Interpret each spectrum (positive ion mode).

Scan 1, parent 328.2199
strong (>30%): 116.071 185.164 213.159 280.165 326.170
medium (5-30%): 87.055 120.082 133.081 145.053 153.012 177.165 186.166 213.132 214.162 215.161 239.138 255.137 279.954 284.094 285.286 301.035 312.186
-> Likely formula C16H29N3O4 ([M+H]+, ion C16H30N3O4+). Eluted at 2.3 min.
Peak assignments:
  87.055: C3H7N2O+
  116.071: C5H10NO2+
  120.082: C8H10N+
  177.165: C13H21+
  185.164: C10H21N2O+
  213.159: C11H21N2O2+
  239.138: C12H19N2O3+ (C4H11NO lost)
  255.137: C12H19N2O4+ (C4H11N lost)
  280.165: C14H22N3O3+ (C2H8O lost)
Structure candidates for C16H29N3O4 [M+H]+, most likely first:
  Ile-Val-Pro, CCC(C)C(N)C(=O)NC(C(=O)N1CCCC1C(=O)O)C(C)C: 16%
  Leu-Val-Pro, CC(C)CC(N)C(=O)NC(C(=O)N1CCCC1C(=O)O)C(C)C: 14%
  Val-Leu-Pro, CC(C)CC(NC(=O)C(N)C(C)C)C(=O)N1CCCC1C(=O)O: 13%
  Val-Ile-Pro, CCC(C)C(NC(=O)C(N)C(C)C)C(=O)N1CCCC1C(=O)O: 10%
  not listed: 47%

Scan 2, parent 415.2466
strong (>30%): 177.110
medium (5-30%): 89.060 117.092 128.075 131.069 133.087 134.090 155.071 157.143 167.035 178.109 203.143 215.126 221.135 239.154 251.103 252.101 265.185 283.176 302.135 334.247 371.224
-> Best ion formula, uncertain: C18H39O10+. Another ion of the same compound would help confirm this. Eluted at 2.7 min.

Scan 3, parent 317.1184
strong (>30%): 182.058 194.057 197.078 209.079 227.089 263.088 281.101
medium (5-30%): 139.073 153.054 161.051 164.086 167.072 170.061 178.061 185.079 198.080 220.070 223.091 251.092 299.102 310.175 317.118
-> The ion is C14H21O8+. Possibly formed in the source. Eluted at 2.5 min.

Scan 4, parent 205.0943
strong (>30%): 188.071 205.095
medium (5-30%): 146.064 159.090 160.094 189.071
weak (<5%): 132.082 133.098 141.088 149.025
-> [M+H]+ of C11H12N2O2; best candidate, uncertain: Tryptophan, NC(Cc1c[nH]c2ccccc12)C(=O)O. This scan alone may not settle the call. Eluted at 0.9 min.
Peak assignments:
  132.082: C9H10N+ (C2H3NO2 lost)
  188.071: C11H10NO2+ (NH3 lost)
  205.095: C11H13N2O2+ (precursor)
Structure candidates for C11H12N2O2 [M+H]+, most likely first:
  Tryptophan, NC(Cc1c[nH]c2ccccc12)C(=O)O: 67%
  not listed: 33%

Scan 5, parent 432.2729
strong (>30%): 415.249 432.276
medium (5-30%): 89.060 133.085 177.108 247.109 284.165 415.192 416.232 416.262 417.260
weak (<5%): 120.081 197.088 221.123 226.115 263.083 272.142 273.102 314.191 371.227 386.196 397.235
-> Precursor loses NH3 to 415.249. Low-mass fragments fit 89.060 C4H9O2+. Eluted at 2.8 min.

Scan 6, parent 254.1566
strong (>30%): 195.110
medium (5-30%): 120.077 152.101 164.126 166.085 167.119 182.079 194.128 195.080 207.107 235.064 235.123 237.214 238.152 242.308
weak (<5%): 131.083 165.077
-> Best ion formula, uncertain: C11H20N5O2+. This scan alone may not settle the call. Eluted at 0.8 min.
Peak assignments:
  120.077: C3H10N3O2+
  131.083: C5H11N2O2+
  167.119: C9H15N2O+ (C2H5N3O lost)
  194.128: C10H16N3O+ (CH4N2O lost)
Structure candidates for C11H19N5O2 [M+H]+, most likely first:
  Verpacamide A, NC(N)=NCCCC1NC(=O)C2CCCN2C1=O: 37%
  not listed: 63%

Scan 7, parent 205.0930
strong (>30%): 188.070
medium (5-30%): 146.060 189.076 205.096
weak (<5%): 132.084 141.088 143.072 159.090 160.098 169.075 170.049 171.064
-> Likely formula C11H12N2O2 ([M+H]+, ion C11H13N2O2+). Eluted at 1.5 min.
Peak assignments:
  146.060: C9H8NO+ (C2H5NO lost)
  159.090: C10H11N2+ (CH2O2 lost)
  188.070: C11H10NO2+ (NH3 lost)
  205.096: C11H13N2O2+ (precursor)
Structure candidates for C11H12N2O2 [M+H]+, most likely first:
  2-(1H-indol-3-ylmethylamino)acetic acid, O=C(O)CNCc1c[nH]c2ccccc12: 13%
  Tryptophan, NC(Cc1c[nH]c2ccccc12)C(=O)O: 5%
  not listed: 82%

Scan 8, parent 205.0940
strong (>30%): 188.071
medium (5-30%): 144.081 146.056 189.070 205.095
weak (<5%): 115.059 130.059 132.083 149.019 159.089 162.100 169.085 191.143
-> [M+H]+ of C11H12N2O2; best candidate, uncertain: Tryptophan, NC(Cc1c[nH]c2ccccc12)C(=O)O. Likely class: Indoles and derivatives. Eluted at 1.4 min.
Peak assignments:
  144.081: C10H10N+ (CH3NO2 lost)
  188.071: C11H10NO2+ (NH3 lost)
Structure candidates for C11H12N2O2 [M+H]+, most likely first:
  Tryptophan, NC(Cc1c[nH]c2ccccc12)C(=O)O: 68%
  not listed: 32%

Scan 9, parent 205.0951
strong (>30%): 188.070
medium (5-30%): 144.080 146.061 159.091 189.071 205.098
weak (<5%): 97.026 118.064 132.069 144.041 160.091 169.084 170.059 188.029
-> [M+H]+ of C11H12N2O2; best candidate, uncertain: Tryptophan, NC(Cc1c[nH]c2ccccc12)C(=O)O. Eluted at 1.4 min.
Peak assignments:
  118.064: C8H8N+ (C3H5NO2 lost)
  144.080: C10H10N+ (CH3NO2 lost)
  146.061: C9H8NO+ (C2H5NO lost)
  159.091: C10H11N2+ (CH2O2 lost)
  188.070: C11H10NO2+ (NH3 lost)
  205.098: C11H13N2O2+ (precursor)
Structure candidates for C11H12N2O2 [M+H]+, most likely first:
  Tryptophan, NC(Cc1c[nH]c2ccccc12)C(=O)O: 68%
  not listed: 32%

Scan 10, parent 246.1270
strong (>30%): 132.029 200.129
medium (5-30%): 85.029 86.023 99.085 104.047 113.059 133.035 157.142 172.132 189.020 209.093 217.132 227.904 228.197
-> Low-mass fragments fit 86.023 C3H4NO2+, 85.029 C4H5O2+. Eluted at 2.2 min.

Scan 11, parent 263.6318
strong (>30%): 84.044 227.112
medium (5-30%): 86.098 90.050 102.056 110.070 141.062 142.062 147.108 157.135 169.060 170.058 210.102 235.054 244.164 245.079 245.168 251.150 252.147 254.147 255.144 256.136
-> Unknown. Eluted at 1.9 min.

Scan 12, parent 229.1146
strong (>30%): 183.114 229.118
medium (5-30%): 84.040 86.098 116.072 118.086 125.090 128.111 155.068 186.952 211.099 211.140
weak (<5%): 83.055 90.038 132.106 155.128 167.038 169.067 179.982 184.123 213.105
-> Likely formula C10H16N2O4 ([M+H]+, ion C10H17N2O4+). This scan alone may not settle the call. Eluted at 1.8 min.
Peak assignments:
  86.098: C5H12N+
  116.072: C5H10NO2+
  118.086: C5H12NO2+
  183.114: C9H15N2O2+ (CH2O2 lost)
  229.118: C10H17N2O4+ (precursor)
Structure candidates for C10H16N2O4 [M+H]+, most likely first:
  Pyroglutamylvaline, CC(C)C(NC(=O)C1CCC(=O)N1)C(=O)O: 26%
  3-(3,6-dioxo-5-propan-2-ylpiperazin-2-yl)propanoic acid, CC(C)C1NC(=O)C(CCC(=O)O)NC1=O: 9%
  not listed: 65%

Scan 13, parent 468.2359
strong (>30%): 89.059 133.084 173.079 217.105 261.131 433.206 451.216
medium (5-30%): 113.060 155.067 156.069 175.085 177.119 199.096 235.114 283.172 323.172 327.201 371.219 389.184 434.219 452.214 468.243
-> Likely formula C20H34O11 ([M+NH4]+, ion C20H38NO11+). This scan alone may not settle the call. Eluted at 3.6 min.
Peak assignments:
  89.059: C4H9O2+
  113.060: C6H9O2+
  173.079: C8H13O4+
  199.096: C10H15O4+
  217.105: C10H17O5+
  235.114: C17H15O+
  323.172: C14H27O8+
  327.201: C14H31O8+
  389.184: C18H29O9+ (C2H9NO2 lost)
  433.206: C20H33O10+ (H2O + NH3 lost)
  451.216: C20H35O11+ (NH3 lost)
  452.214: C19H34NO11+ (CH4 lost)
  468.243: C20H38NO11+ (precursor)

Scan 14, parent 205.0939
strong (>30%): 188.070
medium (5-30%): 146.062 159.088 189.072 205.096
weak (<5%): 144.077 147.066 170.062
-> [M+H]+ of C11H12N2O2; best candidate, uncertain: Tryptophan, NC(Cc1c[nH]c2ccccc12)C(=O)O. Eluted at 1.6 min.
Peak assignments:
  146.062: C9H8NO+ (C2H5NO lost)
  170.062: C11H8NO+ (H2O + NH3 lost)
  188.070: C11H10NO2+ (NH3 lost)
  205.096: C11H13N2O2+ (precursor)
Structure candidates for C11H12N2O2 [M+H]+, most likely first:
  Tryptophan, NC(Cc1c[nH]c2ccccc12)C(=O)O: 67%
  not listed: 33%

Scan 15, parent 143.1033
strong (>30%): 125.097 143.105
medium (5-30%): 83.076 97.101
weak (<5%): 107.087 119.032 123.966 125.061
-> Unassigned. Eluted at 1.8 min.

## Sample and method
Organism: Mus musculus
Mass spectrometer: maXis
Preparation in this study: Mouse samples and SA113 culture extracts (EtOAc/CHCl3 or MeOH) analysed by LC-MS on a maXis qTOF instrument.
Group: G3
Study: Staphylococcus aureus SA113 - Mice atopic dermatitis experiments
